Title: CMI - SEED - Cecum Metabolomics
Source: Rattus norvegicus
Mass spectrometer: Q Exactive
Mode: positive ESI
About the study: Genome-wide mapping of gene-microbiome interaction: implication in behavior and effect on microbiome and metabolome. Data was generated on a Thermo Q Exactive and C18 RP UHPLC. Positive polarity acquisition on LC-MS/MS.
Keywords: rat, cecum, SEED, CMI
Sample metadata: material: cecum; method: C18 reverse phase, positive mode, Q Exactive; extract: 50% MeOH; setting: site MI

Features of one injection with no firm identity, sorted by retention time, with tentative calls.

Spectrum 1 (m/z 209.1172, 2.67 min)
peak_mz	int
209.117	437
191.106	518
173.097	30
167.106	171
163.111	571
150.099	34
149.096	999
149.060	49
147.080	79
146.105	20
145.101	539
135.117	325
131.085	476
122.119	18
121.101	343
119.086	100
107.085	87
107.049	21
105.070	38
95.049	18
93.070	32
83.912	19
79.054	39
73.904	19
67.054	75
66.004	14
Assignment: [M+H-H2O]+ of C12H18O4; a weak lead is 12-hydroxyjasmonic acid, O=C(O)CC1CCC(=O)C1CC=CCCO or something close to it. Confidence 0.62.
Structure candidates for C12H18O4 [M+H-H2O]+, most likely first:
  12-hydroxyjasmonic acid, O=C(O)CC1CCC(=O)C1CC=CCCO 0.22
  4'-hydroxyjasmonic acid, CC(O)C=CCC1C(=O)CCC1CC(=O)O 0.06
  not listed 0.72
Peaks:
  67.054 = C5H7+
  107.085 = C8H11+
  119.086 = C9H11+ (C3H6O3 lost)
  121.101 = C9H13+ (C3H4O3 lost)
  131.085 = C10H11+ (C2H6O3 lost)
  135.117 = C10H15+ (C2H2O3 lost)
  145.101 = C11H13+ (CH2O2 + H2O lost)
  147.080 = C10H11O+ (C2H6O2 lost)
  149.060 = C9H9O2+ (C3H8O lost)
  149.096 = C10H13O+ (C2H4O2 lost)
  163.111 = C11H15O+ (CH2O2 lost)
  167.106 = C10H15O2+ (C2H2O lost)
  191.106 = C12H15O2+ (H2O lost)
  209.117 = C12H17O3+ precursor

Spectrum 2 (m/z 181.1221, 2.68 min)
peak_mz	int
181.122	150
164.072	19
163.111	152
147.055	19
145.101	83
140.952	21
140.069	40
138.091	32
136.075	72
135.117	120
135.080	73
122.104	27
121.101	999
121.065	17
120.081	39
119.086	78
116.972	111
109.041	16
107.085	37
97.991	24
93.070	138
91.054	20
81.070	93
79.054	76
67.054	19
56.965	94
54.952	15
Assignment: Ion C11H17O2+, likely [M+H]+ of C11H16O2; structure open. Confidence 0.88.
Peaks:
  79.054 = C6H7+
  81.070 = C6H9+
  93.070 = C7H9+ (C4H8O2 lost)
  119.086 = C9H11+ (C2H6O2 lost)
  121.101 = C9H13+ (C2H4O2 lost)
  135.080 = C9H11O+ (C2H6O lost)
  135.117 = C10H15+ (CH2O2 lost)
  145.101 = C11H13+ (2 H2O lost)
  163.111 = C11H15O+ (H2O lost)
  181.122 = C11H17O2+ precursor

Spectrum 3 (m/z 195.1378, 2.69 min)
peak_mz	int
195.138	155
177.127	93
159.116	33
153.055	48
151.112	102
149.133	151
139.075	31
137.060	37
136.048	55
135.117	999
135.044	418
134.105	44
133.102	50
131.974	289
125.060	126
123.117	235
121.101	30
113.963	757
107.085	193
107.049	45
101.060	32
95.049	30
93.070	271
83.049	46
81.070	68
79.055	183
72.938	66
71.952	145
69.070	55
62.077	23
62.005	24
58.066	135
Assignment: Ion C12H19O2+, likely [M+H]+ of C12H18O2; structure open. Confidence 0.78.
Structure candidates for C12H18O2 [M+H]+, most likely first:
  C=C(C)C1CC=C(C)C(OC(C)=O)C1 0.41
  not listed 0.59
Peaks:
  69.070 = C5H9+
  79.055 = C6H7+
  81.070 = C6H9+
  83.049 = C5H7O+
  93.070 = C7H9+
  107.049 = C7H7O+ (C5H12O lost)
  107.085 = C8H11+ (C4H8O2 lost)
  123.117 = C9H15+ (C3H4O2 lost)
  125.060 = C7H9O2+ (C5H10 lost)
  133.102 = C10H13+ (C2H6O2 lost)
  135.117 = C10H15+ (C2H4O2 lost)
  149.133 = C11H17+ (CH2O2 lost)
  151.112 = C10H15O+ (C2H4O lost)
  177.127 = C12H17O+ (H2O lost)
  195.138 = C12H19O2+ precursor

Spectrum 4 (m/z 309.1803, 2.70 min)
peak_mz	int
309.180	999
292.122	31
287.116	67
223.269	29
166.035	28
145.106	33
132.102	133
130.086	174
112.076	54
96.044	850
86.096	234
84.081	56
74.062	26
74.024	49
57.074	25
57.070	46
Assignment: Ion C16H25N2O4+, likely [M+H]+ of C16H24N2O4; structure open. This scan alone may not settle the call. Confidence 0.73.
Structure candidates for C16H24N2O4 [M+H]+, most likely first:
  CCCCCC=Cc1cn(C2CCC(CO)O2)c(=O)[nH]c1=O 0.17
  not listed 0.83
Peaks:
  57.070 = C4H9+
  74.024 = C2H4NO2+
  84.081 = C5H10N+
  86.096 = C5H12N+
  96.044 = C5H6NO+
  112.076 = C6H10NO+
  130.086 = C6H12NO2+
  132.102 = C6H14NO2+
  309.180 = C16H25N2O4+ precursor

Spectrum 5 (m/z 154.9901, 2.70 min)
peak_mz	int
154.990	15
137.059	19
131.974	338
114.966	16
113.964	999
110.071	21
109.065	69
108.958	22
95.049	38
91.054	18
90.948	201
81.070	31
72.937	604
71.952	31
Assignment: Likely inorganic or metal-containing ion. Confidence 0.80.

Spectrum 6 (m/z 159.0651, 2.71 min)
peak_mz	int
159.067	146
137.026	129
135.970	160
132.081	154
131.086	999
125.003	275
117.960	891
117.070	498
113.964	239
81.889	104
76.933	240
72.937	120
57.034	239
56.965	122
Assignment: Likely inorganic or metal-containing ion. This scan alone may not settle the call. Confidence 0.78.

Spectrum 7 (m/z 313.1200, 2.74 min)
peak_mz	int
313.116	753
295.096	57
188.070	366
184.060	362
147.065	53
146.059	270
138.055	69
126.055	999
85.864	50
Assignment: Small ions: 138.055 C7H8NO2+, 126.055 C6H8NO2+. Tentative formulas, best first: C14H21N2O4S+ (score 0.10, explains 87%). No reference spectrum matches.

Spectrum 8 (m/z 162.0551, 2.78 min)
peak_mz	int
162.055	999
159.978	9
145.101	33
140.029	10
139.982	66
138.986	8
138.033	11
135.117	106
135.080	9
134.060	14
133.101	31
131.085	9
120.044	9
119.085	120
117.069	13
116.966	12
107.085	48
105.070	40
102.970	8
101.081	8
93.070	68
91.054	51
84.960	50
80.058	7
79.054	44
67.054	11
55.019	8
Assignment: Tentative composition C9H8NO2+.

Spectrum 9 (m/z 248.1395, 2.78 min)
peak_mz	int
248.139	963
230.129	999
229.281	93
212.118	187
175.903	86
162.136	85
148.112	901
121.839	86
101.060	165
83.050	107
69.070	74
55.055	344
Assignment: Tentative composition C13H18N3O2+. This scan alone may not settle the call. Confidence 0.79.
Peaks:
  55.055 = C4H7+
  69.070 = C5H9+
  83.050 = C5H7O+
  101.060 = C5H9O2+
  148.112 = C10H14N+
  212.118 = C13H14N3+ (2 H2O lost)
  230.129 = C13H16N3O+ (H2O lost)
  248.139 = C13H18N3O2+ precursor

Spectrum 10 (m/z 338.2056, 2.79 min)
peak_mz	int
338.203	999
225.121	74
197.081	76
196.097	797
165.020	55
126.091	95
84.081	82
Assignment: Small ions: 84.081 C5H10N+. Tentative formulas, best first: C17H28N3O4+ (score 0.11, explains 78%). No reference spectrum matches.

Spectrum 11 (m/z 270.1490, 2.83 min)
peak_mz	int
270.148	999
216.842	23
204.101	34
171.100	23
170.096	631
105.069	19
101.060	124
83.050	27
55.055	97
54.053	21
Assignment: Ion C17H20NO2+, likely [M]+ of C17H20NO2; structure open. Confidence 0.79.
Structure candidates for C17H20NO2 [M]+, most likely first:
  O=C(O)CCCC[n+]1ccc(Cc2ccccc2)cc1 (in silico) 0.09
  O=C(O)CCCC[n+]1cccc(Cc2ccccc2)c1 (in silico) 0.08
  not listed 0.83
Peaks:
  55.055 = C4H7+
  83.050 = C5H7O+
  101.060 = C5H9O2+
  170.096 = C12H12N+
  204.101 = C12H14NO2+ (C5H6 lost)
  270.148 = C17H20NO2+ precursor

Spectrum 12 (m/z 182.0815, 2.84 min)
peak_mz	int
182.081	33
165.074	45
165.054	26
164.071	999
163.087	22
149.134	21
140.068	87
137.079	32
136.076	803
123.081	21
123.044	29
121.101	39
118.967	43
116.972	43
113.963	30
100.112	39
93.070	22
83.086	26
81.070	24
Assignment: Ion C9H12NO3+, likely [M+H]+ of C9H11NO3; structure open. Confidence 0.87.
Structure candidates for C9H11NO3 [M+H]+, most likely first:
  Tyrosine, NC(Cc1ccc(O)cc1)C(=O)O 0.13
  not listed 0.87
Peaks:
  136.076 = C8H10NO+ (CH2O2 lost)
  164.071 = C9H10NO2+ (H2O lost)
  182.081 = C9H12NO3+ precursor

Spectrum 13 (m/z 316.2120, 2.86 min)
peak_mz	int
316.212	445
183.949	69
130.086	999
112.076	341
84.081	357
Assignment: Ion C16H30NO5+, likely [M+H]+ of C16H29NO5; structure open. Confidence 0.73.
Peaks:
  84.081 = C5H10N+
  112.076 = C6H10NO+
  130.086 = C6H12NO2+
  316.212 = C16H30NO5+ precursor

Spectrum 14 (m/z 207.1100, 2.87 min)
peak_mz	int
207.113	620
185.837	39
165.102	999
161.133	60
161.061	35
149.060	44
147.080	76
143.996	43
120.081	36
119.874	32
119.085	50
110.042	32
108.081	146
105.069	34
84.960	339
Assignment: Ion C11H15N2O2+, likely [M+H]+ of C11H14N2O2; structure open. Confidence 0.83.
Peaks:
  108.081 = C7H10N+ (C4H5NO2 lost)
  119.085 = C9H11+ (C2H4N2O2 lost)
  147.080 = C10H11O+ (CH4N2O lost)
  149.060 = C9H9O2+ (C2H6N2 lost)
  165.102 = C9H13N2O+ (C2H2O lost)
  207.113 = C11H15N2O2+ precursor

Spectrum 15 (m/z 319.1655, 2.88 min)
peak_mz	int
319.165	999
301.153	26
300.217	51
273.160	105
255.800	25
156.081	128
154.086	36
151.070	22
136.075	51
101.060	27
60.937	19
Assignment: Neutral losses: CH2O2 to 273.160. Tentative formulas, best first: C17H23N2O4+ (score 0.86, explains 68%). The first would be C17H22N2O4 as [M+H]+. Assuming C17H23N2O4+: fragments: 301.153 C17H21N2O3+, 273.160 C16H21N2O2+, 156.081 C11H10N+, 154.086 C8H12NO2+, 136.075 C8H10NO+, 101.060 C5H9O2+. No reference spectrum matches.

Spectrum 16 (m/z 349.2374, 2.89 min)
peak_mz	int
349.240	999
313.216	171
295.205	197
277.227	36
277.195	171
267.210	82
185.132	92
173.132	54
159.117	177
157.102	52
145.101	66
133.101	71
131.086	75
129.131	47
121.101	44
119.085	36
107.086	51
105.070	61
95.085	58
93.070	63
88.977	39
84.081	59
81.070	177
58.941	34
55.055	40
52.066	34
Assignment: Neutral losses: 2 H2O to 313.216, 3 H2O to 295.205. Small ions: 173.132 C13H17+, 159.117 C12H15+, 145.101 C11H13+, 133.101 C10H13+, 131.086 C10H11+, 121.101 C9H13+, 119.085 C9H11+, 107.086 C8H11+, 105.070 C8H9+, 95.085 C7H11+, 93.070 C7H9+, 84.081 C5H10N+, 81.070 C6H9+, 55.055 C4H7+. No confident formula. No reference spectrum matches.
